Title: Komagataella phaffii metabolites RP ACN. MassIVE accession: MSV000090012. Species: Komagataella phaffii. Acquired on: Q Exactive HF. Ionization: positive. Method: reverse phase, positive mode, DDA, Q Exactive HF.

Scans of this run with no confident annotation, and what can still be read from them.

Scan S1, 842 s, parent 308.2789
strong (>30%): 292.256 152.100 151.096 [C6H15O4+] 90.063 89.060 59.049 [C3H7O+]
medium (5-30%): 251.164 134.089 133.086 123.080 [C8H11O+] 121.101 [C9H13+] 117.091 [C6H13O2+] 109.101 [C8H13+] 107.070 [C4H11O3+] 90.977 86.104 85.101 [C6H13+] 72.089 71.086 [C5H11+] 58.073 57.070 [C4H9+]
Interpretation: Tentatively 2-[2-(2-decoxyethoxy)ethoxy]ethanol, CCCCCCCCCCOCCOCCOCCO or a related isomer (C16H34O4, [M+NH4]+).
Chance of each structure for C16H34O4 [M+NH4]+: 2-[2-(2-decoxyethoxy)ethoxy]ethanol, CCCCCCCCCCOCCOCCOCCO (0.54); 2-[2-[2-(8-methylnonoxy)ethoxy]ethoxy]ethanol, CC(C)CCCCCCCOCCOCCOCCO (0.03); none of these (0.43)

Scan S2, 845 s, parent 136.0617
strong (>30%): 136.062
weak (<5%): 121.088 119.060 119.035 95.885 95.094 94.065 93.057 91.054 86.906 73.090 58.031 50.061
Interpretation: Ion formula probably C5H6N5+.

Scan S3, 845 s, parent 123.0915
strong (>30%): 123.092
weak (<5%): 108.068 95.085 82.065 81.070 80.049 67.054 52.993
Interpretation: Candidate ion formulas, none certain: C7H11N2+, score 0.90. If right, neutral C7H10N2, [M+H]+. Under C7H11N2+: fragments: 82.065 C5H8N+, 81.070 C6H9+, 80.049 C5H6N+, 67.054 C5H7+.

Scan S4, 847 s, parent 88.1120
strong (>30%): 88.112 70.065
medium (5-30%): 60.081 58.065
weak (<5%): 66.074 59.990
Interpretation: C5H14N+; most likely C5H13N as [M+H]+. No structure assigned.

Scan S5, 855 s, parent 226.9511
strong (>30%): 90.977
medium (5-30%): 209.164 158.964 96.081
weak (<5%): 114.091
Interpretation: Probably not a sample metabolite as such: salt cluster ion, C3HO4F3Na3+.

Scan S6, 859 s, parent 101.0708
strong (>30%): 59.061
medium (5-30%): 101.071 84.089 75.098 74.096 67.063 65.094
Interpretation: Losses from the precursor: C2H2O to 59.061. Fragments with one fitting formula: 59.061 C2H7N2+. Candidate ion formulas, none certain: C4H9N2O+, score 0.10.

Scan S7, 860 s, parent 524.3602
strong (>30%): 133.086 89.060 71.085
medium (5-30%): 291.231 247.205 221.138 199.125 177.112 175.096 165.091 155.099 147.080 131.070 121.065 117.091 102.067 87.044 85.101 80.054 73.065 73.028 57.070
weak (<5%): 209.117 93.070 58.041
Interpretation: Fragments with one fitting formula: 165.091 C10H13O2+, 133.086 C6H13O3+, 131.070 C6H11O3+, 121.065 C8H9O+, 117.091 C6H13O2+, 89.060 C4H9O2+, 87.044 C4H7O2+, 85.101 C6H13+, 73.065 C4H9O+, 73.028 C3H5O2+, 71.085 C5H11+, 57.070 C4H9+. Possible markers: 133.086 (polyethylene glycol unit), 89.060 (polyethylene glycol unit).

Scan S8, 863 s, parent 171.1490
strong (>30%): 171.149 [precursor] 89.071 [C3H9N2O+ (C6H10 lost)] 73.028 72.044 [C3H6NO+ (C6H13N lost)] 57.070 [C4H9+]
medium (5-30%): 157.050 114.961 101.060 83.086 [C6H11+ (C3H8N2O lost)] 83.049 [C5H7O+ (C4H12N2 lost)] 57.034 [C3H5O+]
weak (<5%): 129.091 113.060 111.080 [C7H11O+ (C2H8N2 lost)] 109.101 [C8H13+ (CH6N2O lost)] 93.070 [C7H9+ (C2H10N2O lost)] 55.054 [C4H7+]
Interpretation: C9H19N2O+; most likely C9H18N2O as [M+H]+. No structure assigned.
Chance of each structure for C9H18N2O [M+H]+: 3-Cyclohexyl-1,1-dimethylurea, CN(C)C(=O)NC1CCCCC1 (0.29); none of these (0.71)

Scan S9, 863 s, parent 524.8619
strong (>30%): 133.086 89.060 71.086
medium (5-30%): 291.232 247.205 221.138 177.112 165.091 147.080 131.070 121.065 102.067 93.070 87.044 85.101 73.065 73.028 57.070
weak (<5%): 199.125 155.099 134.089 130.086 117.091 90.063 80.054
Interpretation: Fragments with one fitting formula: 165.091 C10H13O2+, 133.086 C6H13O3+, 131.070 C6H11O3+, 121.065 C8H9O+, 93.070 C7H9+, 89.060 C4H9O2+, 87.044 C4H7O2+, 85.101 C6H13+, 73.065 C4H9O+, 73.028 C3H5O2+, 71.086 C5H11+, 57.070 C4H9+. Possible markers: 133.086 (polyethylene glycol unit), 89.060 (polyethylene glycol unit).

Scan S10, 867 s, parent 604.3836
strong (>30%): 263.164 [C16H23O3+ (*CCOC(=O)CCc1cc(C)c(O)c(C(C)(C)C)c1)] 207.101 [C12H15O3+] 177.127 [C12H17O+ (*Cc1cc(C)c(O)c(C(C)(C)C)c1)] 87.044 [C4H7O2+]
medium (5-30%): 219.138 [C14H19O2+ (*C(=O)CCc1cc(C)c(O)c(C(C)(C)C)c1)] 163.075 [C10H11O2+] 121.065 [C8H9O+]
weak (<5%): 475.232 [C26H35O8+]
Interpretation: [M+NH4]+ of C34H50O8, probably Cc1cc(CCC(=O)OCCOCCOCCOC(=O)CCc2cc(C)c(O)c(C(C)(C)C)c2)cc(C(C)(C)C)c1O.
Chance of each structure for C34H50O8 [M+NH4]+: Cc1cc(CCC(=O)OCCOCCOCCOC(=O)CCc2cc(C)c(O)c(C(C)(C)C)c2)cc(C(C)(C)C)c1O (0.85); none of these (0.15)

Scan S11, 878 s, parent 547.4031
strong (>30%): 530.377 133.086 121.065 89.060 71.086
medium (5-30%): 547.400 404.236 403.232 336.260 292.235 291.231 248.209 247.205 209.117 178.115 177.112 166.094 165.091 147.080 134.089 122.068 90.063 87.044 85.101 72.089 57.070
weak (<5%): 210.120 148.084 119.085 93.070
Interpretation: Losses from the precursor: NH3 to 530.377. Fragments with one fitting formula: 133.086 C6H13O3+, 121.065 C8H9O+, 89.060 C4H9O2+, 87.044 C4H7O2+, 85.101 C6H13+, 71.086 C5H11+, 57.070 C4H9+. Possible markers: 133.086 (polyethylene glycol unit), 89.060 (polyethylene glycol unit).

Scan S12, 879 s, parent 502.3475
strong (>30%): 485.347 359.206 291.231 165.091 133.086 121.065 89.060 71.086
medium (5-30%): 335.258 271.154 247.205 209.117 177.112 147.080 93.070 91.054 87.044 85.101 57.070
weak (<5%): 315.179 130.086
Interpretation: Fragments with one fitting formula: 165.091 C10H13O2+, 133.086 C6H13O3+, 121.065 C8H9O+, 93.070 C7H9+, 91.054 C7H7+, 89.060 C4H9O2+, 87.044 C4H7O2+, 85.101 C6H13+, 71.086 C5H11+, 57.070 C4H9+. Possible markers: 133.086 (polyethylene glycol unit), 89.060 (polyethylene glycol unit). Candidate ion formulas, none certain: C25H48N3O7+, score 0.12.

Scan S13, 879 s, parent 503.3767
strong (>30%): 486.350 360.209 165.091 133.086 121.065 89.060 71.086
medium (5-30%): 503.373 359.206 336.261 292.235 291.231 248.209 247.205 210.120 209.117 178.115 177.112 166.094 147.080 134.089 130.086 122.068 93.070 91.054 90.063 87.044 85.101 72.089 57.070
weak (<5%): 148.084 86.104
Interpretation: Losses from the precursor: NH3 to 486.350. Fragments with one fitting formula: 133.086 C6H13O3+, 130.086 C6H12NO2+, 121.065 C8H9O+, 93.070 C7H9+, 91.054 C7H7+, 89.060 C4H9O2+, 87.044 C4H7O2+, 85.101 C6H13+, 71.086 C5H11+, 57.070 C4H9+. Possible markers: 133.086 (polyethylene glycol unit), 89.060 (polyethylene glycol unit).

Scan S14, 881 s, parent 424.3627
strong (>30%): 239.149 [C10H23O6+] 133.086 89.060
medium (5-30%): 177.112 151.096 [C6H15O4+] 71.085 [C5H11+] 57.070 [C4H9+]
weak (<5%): 195.123 [C8H19O5+] 85.101 [C6H13+]
Interpretation: Likely Laureth-5, CCCCCCCCCCCCOCCOCCOCCOCCOCCO or a close isomer (C22H46O6, [M+NH4]+). Likely class: Organooxygen compounds.
Chance of each structure for C22H46O6 [M+NH4]+: Laureth-5, CCCCCCCCCCCCOCCOCCOCCOCCOCCO (0.49); CCCCCCCCCCC(C)OCCOCCOCCOCCOCCO (0.17); CCCCCCCCCC(CC)OCCOCCOCCOCCOCCO (0.09); CCCCCCCC(CCCC)OCCOCCOCCOCCOCCO (0.04); none of these (0.21)

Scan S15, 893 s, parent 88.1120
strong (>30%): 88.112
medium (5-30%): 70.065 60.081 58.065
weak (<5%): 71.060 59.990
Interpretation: C5H14N+; most likely C5H13N as [M+H]+. No structure assigned.

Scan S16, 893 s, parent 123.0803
strong (>30%): 123.080 [precursor]
medium (5-30%): 82.065 81.070 [C6H9+ (C2H2O lost)]
weak (<5%): 95.086 [C7H11+ (CO lost)] 67.054 [C5H7+ (C3H4O lost)]
Interpretation: The ion is C8H11O+. Possibly formed in the source.
